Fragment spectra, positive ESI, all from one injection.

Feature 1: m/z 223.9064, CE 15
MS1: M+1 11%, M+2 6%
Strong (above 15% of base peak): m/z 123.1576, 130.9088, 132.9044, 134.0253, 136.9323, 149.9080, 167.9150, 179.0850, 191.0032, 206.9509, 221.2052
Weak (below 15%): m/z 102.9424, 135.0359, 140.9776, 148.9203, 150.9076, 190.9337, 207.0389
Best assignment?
Likely inorganic or metal-containing ion. This scan alone may not settle the call. Estimated probability 0.78. Observed at 14.7 min.

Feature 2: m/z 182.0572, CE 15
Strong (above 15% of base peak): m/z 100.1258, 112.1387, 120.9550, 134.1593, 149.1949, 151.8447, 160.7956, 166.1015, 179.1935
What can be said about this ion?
Ion formula probably C7H13KNO2+. Another ion of the same compound would help confirm this. Much of the strong signal is not assigned to this ion. The spectrum may be mixed. Observed at 14.7 min.

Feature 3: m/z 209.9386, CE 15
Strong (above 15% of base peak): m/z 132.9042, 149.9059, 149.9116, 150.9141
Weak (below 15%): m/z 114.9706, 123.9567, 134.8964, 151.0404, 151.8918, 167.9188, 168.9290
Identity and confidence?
Likely inorganic or metal-containing ion. Estimated probability 0.80. The spectrum may be mixed. Observed at 14.8 min.

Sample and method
Mass spectrometer: Waters SYNAPT G2-S
